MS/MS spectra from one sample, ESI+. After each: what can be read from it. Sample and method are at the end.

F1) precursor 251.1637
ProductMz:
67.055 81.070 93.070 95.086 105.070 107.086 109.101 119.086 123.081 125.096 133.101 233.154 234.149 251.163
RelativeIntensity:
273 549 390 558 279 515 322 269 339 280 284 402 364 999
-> Losses from the precursor: H2O to 233.154. The ion is C15H23O3+. This scan alone may not settle the call. Retention 233 s.

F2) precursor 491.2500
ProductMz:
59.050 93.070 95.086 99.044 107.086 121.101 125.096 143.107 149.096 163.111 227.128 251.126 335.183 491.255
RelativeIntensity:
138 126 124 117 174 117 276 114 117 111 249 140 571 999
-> By mass alone: 107.086 C8H11+, 99.044 C5H7O2+, 95.086 C7H11+, 93.070 C7H9+, 59.050 C3H7O+. Ranked ion formulas (unconfirmed): C24H35N4O7+, score 0.09. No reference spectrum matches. Retention 234 s.

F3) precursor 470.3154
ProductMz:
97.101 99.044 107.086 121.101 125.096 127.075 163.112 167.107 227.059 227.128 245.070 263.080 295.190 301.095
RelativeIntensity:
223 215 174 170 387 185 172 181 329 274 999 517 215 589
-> By mass alone: 107.086 C8H11+, 99.044 C5H7O2+, 97.101 C7H13+. No formula scored well. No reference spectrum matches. Retention 236 s.

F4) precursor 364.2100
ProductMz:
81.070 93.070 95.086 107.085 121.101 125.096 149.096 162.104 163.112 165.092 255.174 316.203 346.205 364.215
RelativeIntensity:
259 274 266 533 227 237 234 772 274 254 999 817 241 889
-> By mass alone: 107.085 C8H11+, 95.086 C7H11+, 93.070 C7H9+, 81.070 C6H9+. Ranked ion formulas (unconfirmed): C20H30NO5+, score 0.58. If right, neutral C20H29NO5, [M+H]+. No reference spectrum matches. Retention 238 s.

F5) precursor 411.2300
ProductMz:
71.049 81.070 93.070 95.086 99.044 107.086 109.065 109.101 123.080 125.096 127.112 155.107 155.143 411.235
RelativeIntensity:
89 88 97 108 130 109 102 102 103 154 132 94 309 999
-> By mass alone: 155.143 C10H19O+, 109.101 C8H13+, 107.086 C8H11+, 99.044 C5H7O2+, 95.086 C7H11+. Ranked ion formulas (unconfirmed): C29H31O2+, score 0.11; C22H36O5P+, score 0.10; C21H35N2O4S+, score 0.09. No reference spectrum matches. Retention 245 s.

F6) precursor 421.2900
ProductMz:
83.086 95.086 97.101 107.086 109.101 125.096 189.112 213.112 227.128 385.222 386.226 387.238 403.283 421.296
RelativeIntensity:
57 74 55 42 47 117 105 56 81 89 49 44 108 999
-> By mass alone: 109.101 C8H13+, 107.086 C8H11+, 97.101 C7H13+, 95.086 C7H11+, 83.086 C6H11+. No formula scored well. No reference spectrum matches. Retention 247 s.

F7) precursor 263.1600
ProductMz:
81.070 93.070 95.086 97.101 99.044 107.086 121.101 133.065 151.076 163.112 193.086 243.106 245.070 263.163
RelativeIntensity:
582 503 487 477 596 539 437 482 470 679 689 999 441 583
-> Tentative composition C14H24NaO3+. The call may need more than this one scan. Retention 254 s.

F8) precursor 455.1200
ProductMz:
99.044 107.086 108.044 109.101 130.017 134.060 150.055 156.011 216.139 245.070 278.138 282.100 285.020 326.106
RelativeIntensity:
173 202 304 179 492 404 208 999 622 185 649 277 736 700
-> By mass alone: 109.101 C8H13+, 108.044 C6H6NO+, 107.086 C8H11+, 99.044 C5H7O2+. Ranked ion formulas (unconfirmed): C22H23N4O3S2+, score 0.13. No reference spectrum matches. Retention 259 s.

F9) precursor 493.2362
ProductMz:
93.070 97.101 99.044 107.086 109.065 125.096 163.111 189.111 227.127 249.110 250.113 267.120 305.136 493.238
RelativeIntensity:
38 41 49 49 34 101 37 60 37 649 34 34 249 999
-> By mass alone: 107.086 C8H11+, 99.044 C5H7O2+, 97.101 C7H13+, 93.070 C7H9+. No formula scored well. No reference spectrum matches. Retention 261 s.

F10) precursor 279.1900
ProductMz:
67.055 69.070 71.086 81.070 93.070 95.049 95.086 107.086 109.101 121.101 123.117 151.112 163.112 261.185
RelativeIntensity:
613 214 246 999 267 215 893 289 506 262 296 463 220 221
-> By mass alone: 123.117 C9H15+, 109.101 C8H13+, 95.086 C7H11+, 81.070 C6H9+, 67.055 C5H7+. Ranked ion formulas (unconfirmed): C12H27N2O5+, score 0.10. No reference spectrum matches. Retention 265 s.

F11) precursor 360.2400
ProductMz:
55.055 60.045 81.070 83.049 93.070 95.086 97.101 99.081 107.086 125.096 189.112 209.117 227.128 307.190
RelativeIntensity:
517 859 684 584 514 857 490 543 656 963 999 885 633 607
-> Tentative composition C18H34NO6+. Retention 269 s.

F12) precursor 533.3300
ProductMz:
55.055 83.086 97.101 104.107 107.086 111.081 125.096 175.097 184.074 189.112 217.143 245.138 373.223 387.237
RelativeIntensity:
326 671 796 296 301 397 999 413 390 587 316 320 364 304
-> By mass alone: 111.081 C7H11O+, 107.086 C8H11+, 97.101 C7H13+, 83.086 C6H11+, 55.055 C4H7+. No formula scored well. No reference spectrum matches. Retention 271 s.

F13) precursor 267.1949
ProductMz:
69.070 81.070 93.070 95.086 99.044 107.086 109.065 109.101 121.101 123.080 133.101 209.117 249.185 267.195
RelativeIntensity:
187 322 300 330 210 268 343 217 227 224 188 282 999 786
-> Losses from the precursor: H2O to 249.185. By mass alone: 109.101 C8H13+, 107.086 C8H11+, 95.086 C7H11+, 93.070 C7H9+, 81.070 C6H9+. No formula scored well. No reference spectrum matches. Retention 273 s.

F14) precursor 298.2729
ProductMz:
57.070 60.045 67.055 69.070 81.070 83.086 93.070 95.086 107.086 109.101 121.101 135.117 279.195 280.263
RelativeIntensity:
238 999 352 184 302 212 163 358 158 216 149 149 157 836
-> Losses from the precursor: H2O to 280.263. A weak lead: SPB 18:2;O2, C18H35NO2, [M+H]+. Retention 273 s.

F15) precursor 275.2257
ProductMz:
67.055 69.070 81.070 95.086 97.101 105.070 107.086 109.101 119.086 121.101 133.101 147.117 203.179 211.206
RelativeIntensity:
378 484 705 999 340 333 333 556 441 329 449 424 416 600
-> By mass alone: 97.101 C7H13+, 69.070 C5H9+, 67.055 C5H7+. No formula scored well. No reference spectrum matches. Retention 275 s.

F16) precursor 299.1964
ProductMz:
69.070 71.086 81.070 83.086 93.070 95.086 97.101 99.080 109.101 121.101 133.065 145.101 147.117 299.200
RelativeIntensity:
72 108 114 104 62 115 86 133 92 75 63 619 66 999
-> Tentative composition C18H28NaO2+. This ion alone may not settle the call. Retention 277 s.

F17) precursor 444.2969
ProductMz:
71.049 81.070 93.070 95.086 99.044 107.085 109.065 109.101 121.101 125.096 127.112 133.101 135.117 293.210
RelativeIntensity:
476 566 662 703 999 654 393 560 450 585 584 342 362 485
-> Ion C23H42NO7+, likely [M+NH4]+ of C23H38O7; structure open. This scan alone may not settle the call. Retention 280 s.

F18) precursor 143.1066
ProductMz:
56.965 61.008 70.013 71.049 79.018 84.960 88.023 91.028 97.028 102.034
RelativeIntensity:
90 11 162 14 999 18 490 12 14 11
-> Ion C8H15O2+, likely [M+H]+ of C8H14O2; structure open. Much of the strong signal is not assigned to this ion. Retention 281 s.

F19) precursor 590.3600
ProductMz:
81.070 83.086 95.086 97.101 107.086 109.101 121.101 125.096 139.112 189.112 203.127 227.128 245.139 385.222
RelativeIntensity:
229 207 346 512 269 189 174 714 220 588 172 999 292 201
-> By mass alone: 107.086 C8H11+, 97.101 C7H13+, 95.086 C7H11+, 83.086 C6H11+, 81.070 C6H9+. No formula scored well. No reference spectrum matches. Retention 294 s.

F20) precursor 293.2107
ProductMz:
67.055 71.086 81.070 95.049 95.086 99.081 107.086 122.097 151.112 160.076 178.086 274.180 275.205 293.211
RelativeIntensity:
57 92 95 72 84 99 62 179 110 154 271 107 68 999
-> The ion is C18H29O3+. Retention 301 s.

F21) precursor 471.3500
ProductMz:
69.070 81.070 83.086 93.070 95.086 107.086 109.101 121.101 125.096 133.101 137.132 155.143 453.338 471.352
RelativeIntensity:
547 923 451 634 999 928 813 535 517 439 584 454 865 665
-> By mass alone: 109.101 C8H13+, 107.086 C8H11+, 95.086 C7H11+, 93.070 C7H9+, 81.070 C6H9+. Ranked ion formulas (unconfirmed): C27H51O4S+, score 0.75. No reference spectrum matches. Retention 302 s.

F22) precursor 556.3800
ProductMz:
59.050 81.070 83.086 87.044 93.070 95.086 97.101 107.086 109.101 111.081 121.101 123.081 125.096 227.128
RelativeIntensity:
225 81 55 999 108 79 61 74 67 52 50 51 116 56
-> By mass alone: 95.086 C7H11+, 93.070 C7H9+, 87.044 C4H7O2+, 81.070 C6H9+, 59.050 C3H7O+. Ranked ion formulas (unconfirmed): C37H50NO3+, score 0.15. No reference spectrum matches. Retention 305 s.

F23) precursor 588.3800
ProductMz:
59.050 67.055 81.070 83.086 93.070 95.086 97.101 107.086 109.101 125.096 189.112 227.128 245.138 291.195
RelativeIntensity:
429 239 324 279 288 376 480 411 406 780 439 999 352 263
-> By mass alone: 109.101 C8H13+, 107.086 C8H11+, 97.101 C7H13+, 95.086 C7H11+, 59.050 C3H7O+. Ranked ion formulas (unconfirmed): C34H55NO5P+, score 0.17. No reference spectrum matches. Retention 307 s.

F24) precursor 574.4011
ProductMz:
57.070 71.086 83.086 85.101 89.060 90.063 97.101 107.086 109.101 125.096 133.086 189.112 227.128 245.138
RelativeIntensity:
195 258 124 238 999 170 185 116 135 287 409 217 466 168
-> By mass alone: 97.101 C7H13+, 89.060 C4H9O2+, 85.101 C6H13+, 71.086 C5H11+, 57.070 C4H9+. Commonly read as 89.060 (polyethylene glycol unit), though other structures fit. No formula scored well. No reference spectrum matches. Retention 309 s.

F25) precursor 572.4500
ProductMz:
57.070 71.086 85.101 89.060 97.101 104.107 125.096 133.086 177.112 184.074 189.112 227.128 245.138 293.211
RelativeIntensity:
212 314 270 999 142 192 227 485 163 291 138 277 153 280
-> Tentative composition C30H63NNaO7+. This ion alone may not settle the call. Retention 313 s.

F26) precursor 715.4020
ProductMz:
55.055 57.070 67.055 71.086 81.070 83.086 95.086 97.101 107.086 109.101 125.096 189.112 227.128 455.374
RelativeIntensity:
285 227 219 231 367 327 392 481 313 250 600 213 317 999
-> By mass alone: 107.086 C8H11+, 97.101 C7H13+, 95.086 C7H11+, 83.086 C6H11+, 81.070 C6H9+. Ranked ion formulas (unconfirmed): C40H59O11+, score 0.09; C38H60NaO11+, score 0.08. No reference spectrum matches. Retention 313 s.

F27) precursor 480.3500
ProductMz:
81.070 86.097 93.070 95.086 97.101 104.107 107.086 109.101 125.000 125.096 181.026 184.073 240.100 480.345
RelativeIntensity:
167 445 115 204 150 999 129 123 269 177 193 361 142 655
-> By mass alone: 104.107 C5H14NO+, 97.101 C7H13+, 95.086 C7H11+, 86.097 C5H12N+, 81.070 C6H9+. Commonly read as 104.107 (choline), though other structures fit. No formula scored well. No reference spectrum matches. Retention 314 s.

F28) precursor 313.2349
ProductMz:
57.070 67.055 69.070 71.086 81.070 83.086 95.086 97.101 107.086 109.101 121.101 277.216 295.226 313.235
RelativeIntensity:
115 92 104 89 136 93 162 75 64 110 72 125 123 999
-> By mass alone: 109.101 C8H13+, 95.086 C7H11+, 81.070 C6H9+, 69.070 C5H9+, 57.070 C4H9+. No formula scored well. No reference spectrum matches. Retention 317 s.

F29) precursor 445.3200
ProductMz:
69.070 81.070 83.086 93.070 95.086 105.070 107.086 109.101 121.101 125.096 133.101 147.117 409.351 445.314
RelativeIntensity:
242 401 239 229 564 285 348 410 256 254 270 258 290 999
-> By mass alone: 109.101 C8H13+, 107.086 C8H11+, 105.070 C8H9+, 95.086 C7H11+, 81.070 C6H9+. Ranked ion formulas (unconfirmed): C30H41N2O+, score 0.74. If right, neutral C30H40N2O, [M+H]+. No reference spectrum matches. Retention 318 s.

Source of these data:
Organism: Homo sapiens
Acquired on: Q Exactive
Study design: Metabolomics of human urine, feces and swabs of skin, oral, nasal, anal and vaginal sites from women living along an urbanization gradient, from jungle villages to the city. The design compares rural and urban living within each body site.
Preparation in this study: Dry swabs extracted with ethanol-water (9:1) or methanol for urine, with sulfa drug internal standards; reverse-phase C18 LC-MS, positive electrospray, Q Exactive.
Extract: ethanol-water (9:1)
Method: C18 positive ESI, Q Exactive
Clinical group: healthy
Material: anal region
Study: Amerindians UrbanizationGradient
MassIVE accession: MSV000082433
